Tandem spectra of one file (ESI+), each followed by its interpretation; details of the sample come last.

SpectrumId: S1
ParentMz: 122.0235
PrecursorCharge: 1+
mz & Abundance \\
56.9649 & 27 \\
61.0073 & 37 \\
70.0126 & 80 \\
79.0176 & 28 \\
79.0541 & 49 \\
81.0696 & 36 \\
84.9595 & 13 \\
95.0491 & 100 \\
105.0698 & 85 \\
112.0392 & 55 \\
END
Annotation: The ion is C6H4NO2+. Some main peaks are unassigned, so the spectrum may be mixed. Eluted at 102 s.

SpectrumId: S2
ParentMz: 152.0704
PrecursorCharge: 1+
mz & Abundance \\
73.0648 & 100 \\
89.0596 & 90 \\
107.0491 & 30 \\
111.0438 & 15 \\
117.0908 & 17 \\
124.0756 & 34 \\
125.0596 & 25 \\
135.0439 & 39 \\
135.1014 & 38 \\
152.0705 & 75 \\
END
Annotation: The ion is C8H10NO2+. Eluted at 104 s.

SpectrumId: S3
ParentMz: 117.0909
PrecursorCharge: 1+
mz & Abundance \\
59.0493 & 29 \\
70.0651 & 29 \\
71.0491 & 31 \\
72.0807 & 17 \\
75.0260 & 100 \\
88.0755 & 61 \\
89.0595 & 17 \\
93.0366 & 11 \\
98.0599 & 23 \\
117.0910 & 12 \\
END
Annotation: Neutral losses: C2H4 to 89.0595, C2H6O to 71.0491. By mass alone: 89.0595 C4H9O2+, 88.0755 C4H10NO+, 72.0807 C4H10N+, 71.0491 C4H7O+, 70.0651 C4H8N+, 59.0493 C3H7O+. Possible markers: 89.0595 (polyethylene glycol unit), 70.0651 (proline immonium). Eluted at 106 s.

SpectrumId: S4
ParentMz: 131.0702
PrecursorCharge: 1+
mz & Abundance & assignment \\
67.0543 & 13 & C5H7+ \\
69.0699 & 100 & C5H9+ \\
71.0491 & 50 & C4H7O+ \\
72.9371 & 12 &  \\
84.0443 & 56 &  \\
85.0283 & 11 & C4H5O2+ \\
89.0595 & 8 & C4H9O2+ \\
113.0595 & 48 & C6H9O2+ \\
113.9636 & 9 &  \\
131.0699 & 17 & precursor \\
END
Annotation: [M+H]+ of C6H10O3; a weak lead is Mevalolactone, CC1(O)CCOC(=O)C1 or something close to it. Eluted at 106 s.
Candidates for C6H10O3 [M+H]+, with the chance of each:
  Mevalolactone, CC1(O)CCOC(=O)C1 (0.25)
  other (0.75)

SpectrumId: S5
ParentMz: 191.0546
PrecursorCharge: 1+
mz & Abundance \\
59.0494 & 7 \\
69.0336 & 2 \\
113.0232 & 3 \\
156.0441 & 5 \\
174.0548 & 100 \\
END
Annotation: Tentative composition C7H11O6+. Some main peaks are unassigned, so the spectrum may be mixed. Eluted at 106 s.

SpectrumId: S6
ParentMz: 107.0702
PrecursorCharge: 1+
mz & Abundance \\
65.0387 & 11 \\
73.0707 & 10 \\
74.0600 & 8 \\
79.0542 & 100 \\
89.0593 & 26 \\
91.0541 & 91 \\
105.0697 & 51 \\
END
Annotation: The ion is C4H11O3+. Some main peaks are unassigned, so the spectrum may be mixed. Eluted at 106 s.

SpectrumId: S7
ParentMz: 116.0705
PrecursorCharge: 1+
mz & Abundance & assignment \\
55.0546 & 12 & C4H7+ \\
59.0494 & 14 & C3H7O+ \\
69.0699 & 15 &  \\
70.0651 & 42 & C4H8N+ \\
71.0492 & 21 & C4H7O+ \\
74.0600 & 20 & C3H8NO+ \\
75.0260 & 81 &  \\
88.0756 & 94 & C4H10NO+ \\
98.0600 & 37 & C5H8NO+ \\
116.0705 & 100 & precursor \\
END
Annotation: Ion C5H10NO2+, likely [M+H]+ of C5H9NO2; structure open. Eluted at 107 s.

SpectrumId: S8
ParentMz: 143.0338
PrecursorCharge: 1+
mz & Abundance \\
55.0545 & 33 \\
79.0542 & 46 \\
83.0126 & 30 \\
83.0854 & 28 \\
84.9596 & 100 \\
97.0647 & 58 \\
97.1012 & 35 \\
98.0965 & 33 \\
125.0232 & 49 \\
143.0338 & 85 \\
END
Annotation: Ion C6H7O4+, likely [M+H]+ of C6H6O4; structure open. Some main peaks are unassigned, so the spectrum may be mixed. Eluted at 107 s.

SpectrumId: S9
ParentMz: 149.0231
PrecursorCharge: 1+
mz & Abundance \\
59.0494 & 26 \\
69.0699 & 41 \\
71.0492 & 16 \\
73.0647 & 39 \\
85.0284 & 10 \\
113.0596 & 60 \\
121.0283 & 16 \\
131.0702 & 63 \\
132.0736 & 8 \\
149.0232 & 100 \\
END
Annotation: Tentative composition C8H5O3+. Some main peaks are unassigned, so the spectrum may be mixed. Eluted at 111 s.

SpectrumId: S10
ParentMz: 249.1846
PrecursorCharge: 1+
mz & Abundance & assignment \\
118.0775 & 25 & C9H10+• \\
160.1248 & 6 &  \\
161.0958 & 100 & C11H13O+ \\
176.1190 & 6 &  \\
188.0703 & 35 &  \\
204.0652 & 23 &  \\
230.0808 & 23 &  \\
231.0828 & 6 &  \\
232.0606 & 8 &  \\
232.0966 & 25 &  \\
END
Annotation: Ion C16H25O2+, likely [M+H]+ of C16H24O2; structure open. Eluted at 113 s.

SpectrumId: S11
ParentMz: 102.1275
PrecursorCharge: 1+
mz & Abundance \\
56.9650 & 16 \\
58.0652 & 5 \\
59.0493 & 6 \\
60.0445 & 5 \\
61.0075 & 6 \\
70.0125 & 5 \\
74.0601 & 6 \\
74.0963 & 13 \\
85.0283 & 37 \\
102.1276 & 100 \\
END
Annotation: Tentative composition C6H16N+. Eluted at 114 s.

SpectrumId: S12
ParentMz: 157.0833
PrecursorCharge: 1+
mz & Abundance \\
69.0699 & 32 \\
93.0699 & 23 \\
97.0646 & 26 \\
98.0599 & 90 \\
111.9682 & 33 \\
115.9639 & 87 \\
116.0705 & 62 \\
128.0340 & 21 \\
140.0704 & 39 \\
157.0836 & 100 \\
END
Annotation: By mass alone: 116.0705 C5H10NO2+, 98.0599 C5H8NO+. Eluted at 114 s.

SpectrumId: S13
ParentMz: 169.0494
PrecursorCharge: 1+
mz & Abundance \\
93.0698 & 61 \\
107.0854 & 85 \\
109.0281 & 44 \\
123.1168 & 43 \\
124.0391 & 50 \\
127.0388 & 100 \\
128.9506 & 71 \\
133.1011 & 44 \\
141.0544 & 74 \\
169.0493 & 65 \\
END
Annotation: Ion C8H9O4+, likely [M+H]+ of C8H8O4; structure open. Eluted at 115 s.

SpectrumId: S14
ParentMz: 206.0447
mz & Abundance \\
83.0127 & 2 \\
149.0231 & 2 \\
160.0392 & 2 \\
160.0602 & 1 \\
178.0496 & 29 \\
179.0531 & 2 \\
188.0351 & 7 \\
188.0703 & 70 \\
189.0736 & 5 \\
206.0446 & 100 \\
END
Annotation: Ion C10H8NO4+, likely [M+H]+ of C10H7NO4; structure open. Eluted at 115 s.

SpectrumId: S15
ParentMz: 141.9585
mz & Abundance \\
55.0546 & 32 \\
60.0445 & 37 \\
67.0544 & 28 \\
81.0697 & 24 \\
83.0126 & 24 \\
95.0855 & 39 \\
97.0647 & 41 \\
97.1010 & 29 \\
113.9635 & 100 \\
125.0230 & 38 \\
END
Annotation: Reads as iron adduct ion (FeC3H4NO2+). Eluted at 116 s.

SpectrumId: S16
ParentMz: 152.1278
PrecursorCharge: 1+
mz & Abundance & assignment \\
59.0493 & 100 & C3H7O+ \\
73.0647 & 100 & C4H9O+ \\
89.0596 & 57 & C4H9O2+ \\
93.0334 & 13 &  \\
107.0489 & 11 &  \\
107.0853 & 11 &  \\
111.0439 & 14 &  \\
117.0909 & 22 & C6H13O2+ \\
125.0595 & 26 &  \\
135.1013 & 41 & C6H15O3+ \\
END
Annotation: Tentatively 2-(2-Ethoxyethoxy)ethanol, CCOCCOCCO (C6H14O3, [M+NH4]+). This scan alone may not settle the call. Eluted at 116 s.
Candidates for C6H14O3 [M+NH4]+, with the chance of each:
  2-(2-Ethoxyethoxy)ethanol, CCOCCOCCO (0.61)
  other (0.39)

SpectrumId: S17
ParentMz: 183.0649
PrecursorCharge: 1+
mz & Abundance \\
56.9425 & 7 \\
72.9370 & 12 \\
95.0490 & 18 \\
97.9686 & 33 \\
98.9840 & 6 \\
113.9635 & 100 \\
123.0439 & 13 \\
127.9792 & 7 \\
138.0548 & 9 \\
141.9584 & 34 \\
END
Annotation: Ion C9H11O4+, likely [M+H]+ of C9H10O4; structure open. Some main peaks are unassigned, so the spectrum may be mixed. Eluted at 116 s.

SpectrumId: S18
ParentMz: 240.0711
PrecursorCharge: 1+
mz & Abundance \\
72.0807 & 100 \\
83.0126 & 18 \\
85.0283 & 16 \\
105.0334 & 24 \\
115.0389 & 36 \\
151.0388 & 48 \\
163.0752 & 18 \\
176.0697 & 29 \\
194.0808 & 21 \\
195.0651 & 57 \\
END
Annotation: The ion is C7H14NO8+. This scan alone may not settle the call. Eluted at 117 s.

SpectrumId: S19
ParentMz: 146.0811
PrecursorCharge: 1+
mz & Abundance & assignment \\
82.0650 & 14 & C5H8N+ \\
83.0490 & 17 & C5H7O+ \\
85.0283 & 22 & C4H5O2+ \\
86.0599 & 37 & C4H8NO+ \\
96.9608 & 14 &  \\
99.0442 & 14 & C5H7O2+ \\
100.0755 & 99 & C5H10NO+ \\
128.9503 & 19 &  \\
129.0544 & 21 & C6H9O3+ \\
146.0808 & 100 & precursor \\
END
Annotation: Ion C6H12NO3+, likely [M+H]+ of C6H11NO3; structure open. This scan alone may not settle the call. Eluted at 119 s.

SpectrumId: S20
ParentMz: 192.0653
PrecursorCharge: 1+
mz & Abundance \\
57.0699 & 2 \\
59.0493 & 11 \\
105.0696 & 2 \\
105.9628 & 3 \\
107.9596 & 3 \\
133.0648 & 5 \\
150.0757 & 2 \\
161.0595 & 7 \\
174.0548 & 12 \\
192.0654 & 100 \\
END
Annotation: Tentative composition C10H10NO3+. Eluted at 119 s.

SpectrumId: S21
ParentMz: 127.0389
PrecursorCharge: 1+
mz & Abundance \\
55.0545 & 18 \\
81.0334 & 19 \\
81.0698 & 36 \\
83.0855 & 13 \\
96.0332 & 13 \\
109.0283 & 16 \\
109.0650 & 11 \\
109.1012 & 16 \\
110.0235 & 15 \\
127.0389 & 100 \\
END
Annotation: Tentative composition C6H7O3+. Eluted at 121 s.

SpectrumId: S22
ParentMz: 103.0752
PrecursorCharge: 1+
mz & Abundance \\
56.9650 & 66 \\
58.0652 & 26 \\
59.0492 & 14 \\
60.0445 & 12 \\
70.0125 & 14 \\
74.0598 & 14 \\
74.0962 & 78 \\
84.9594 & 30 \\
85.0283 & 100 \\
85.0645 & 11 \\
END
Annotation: Tentative composition C5H11O2+. Eluted at 122 s.

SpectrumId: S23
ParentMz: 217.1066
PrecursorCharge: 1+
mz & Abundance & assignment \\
69.0698 & 14 & C5H9+ \\
83.0490 & 22 & C5H7O+ \\
86.0600 & 9 &  \\
101.0597 & 12 & C5H9O2+ \\
111.0439 & 52 & C6H7O2+ \\
111.1164 & 6 & C8H15+ \\
155.0700 & 100 & C8H11O3+ \\
173.0807 & 82 & C8H13O4+ \\
199.0963 & 7 & C10H15O4+ \\
217.1064 & 62 & precursor \\
END
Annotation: Tentatively Lactone G (AA-DEG), O=C1CCCCC(=O)OCCOCCO1 (C10H16O5, [M+H]+). Eluted at 123 s.
Candidates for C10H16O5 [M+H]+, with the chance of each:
  Lactone G (AA-DEG), O=C1CCCCC(=O)OCCOCCO1 (0.61)
  other (0.39)

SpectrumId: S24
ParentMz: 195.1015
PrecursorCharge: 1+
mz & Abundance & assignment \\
72.0807 & 45 &  \\
73.0284 & 19 & C3H5O2+ \\
81.0334 & 100 & C5H5O+ \\
89.0596 & 50 &  \\
109.0283 & 34 & C6H5O2+ \\
133.0858 & 14 &  \\
149.0596 & 46 & C9H9O2+ \\
152.0704 & 26 &  \\
163.0752 & 75 & C10H11O2+ \\
177.0907 & 26 & C11H13O2+ \\
END
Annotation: Ion C11H15O3+, likely [M+H]+ of C11H14O3; structure open. Eluted at 123 s.

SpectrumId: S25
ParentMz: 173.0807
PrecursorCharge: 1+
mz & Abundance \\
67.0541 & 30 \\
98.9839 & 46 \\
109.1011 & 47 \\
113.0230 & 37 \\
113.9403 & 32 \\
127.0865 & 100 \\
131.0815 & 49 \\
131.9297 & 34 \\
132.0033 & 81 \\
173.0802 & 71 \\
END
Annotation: Tentative composition C8H13O4+. May be an in-source fragment. Some main peaks are unassigned, so the spectrum may be mixed. Eluted at 124 s.

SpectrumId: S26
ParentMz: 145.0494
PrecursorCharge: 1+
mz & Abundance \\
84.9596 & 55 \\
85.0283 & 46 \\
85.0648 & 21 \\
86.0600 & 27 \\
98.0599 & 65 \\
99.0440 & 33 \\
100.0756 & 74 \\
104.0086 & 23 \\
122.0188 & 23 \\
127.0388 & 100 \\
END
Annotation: Neutral losses: H2O to 127.0388, CH2O2 to 99.0440, C2H4O2 to 85.0283. By mass alone: 127.0388 C6H7O3+, 99.0440 C5H7O2+, 85.0648 C5H9O+, 85.0283 C4H5O2+. Eluted at 125 s.

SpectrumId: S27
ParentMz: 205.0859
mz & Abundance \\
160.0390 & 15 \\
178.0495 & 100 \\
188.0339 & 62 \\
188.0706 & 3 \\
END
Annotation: Reads as calcium adduct ion (CaC6H17N2O3+). Eluted at 126 s.

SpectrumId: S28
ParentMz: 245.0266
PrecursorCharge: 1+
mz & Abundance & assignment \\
105.0334 & 20 &  \\
125.0593 & 4 &  \\
126.0546 & 16 &  \\
151.0387 & 6 &  \\
167.0338 & 6 &  \\
168.0653 & 61 &  \\
169.0493 & 14 &  \\
186.0754 & 15 &  \\
199.0212 & 100 & C6H8NaO6+ \\
245.0262 & 40 & precursor \\
END
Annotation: Ion C7H10NaO8+, likely [M+Na]+ of C7H10O8; structure open. Eluted at 130 s.
Candidates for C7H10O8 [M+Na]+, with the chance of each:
  O=COC1OC(OC=O)C(O)C(O)C1O (in silico) (0.09)
  O=COC(=O)C1OC(O)C(O)C(O)C1O (0.04)
  6-formyloxy-3,4,5-trihydroxyoxane-2-carboxylic acid, O=COC1OC(C(=O)O)C(O)C(O)C1O (in silico) (0.04)
  other (0.83)

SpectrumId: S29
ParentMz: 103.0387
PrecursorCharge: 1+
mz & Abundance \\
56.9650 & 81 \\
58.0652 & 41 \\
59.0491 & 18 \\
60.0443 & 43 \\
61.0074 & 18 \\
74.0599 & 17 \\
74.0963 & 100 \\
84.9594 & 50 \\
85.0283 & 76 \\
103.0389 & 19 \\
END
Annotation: Ion C4H7O3+, likely [M+H]+ of C4H6O3; structure open. Eluted at 131 s.

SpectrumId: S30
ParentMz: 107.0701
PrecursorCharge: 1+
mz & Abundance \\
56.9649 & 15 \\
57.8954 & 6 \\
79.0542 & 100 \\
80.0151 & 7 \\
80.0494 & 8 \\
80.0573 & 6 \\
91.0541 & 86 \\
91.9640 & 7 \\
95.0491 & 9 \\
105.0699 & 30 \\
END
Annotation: The ion is C4H11O3+. This scan alone may not settle the call. Some main peaks are unassigned, so the spectrum may be mixed. Eluted at 134 s.

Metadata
Organisms in the study include: Aspergillaceae sp., Meruliaceae sp.
Acquired on: Q Exactive Plus
Run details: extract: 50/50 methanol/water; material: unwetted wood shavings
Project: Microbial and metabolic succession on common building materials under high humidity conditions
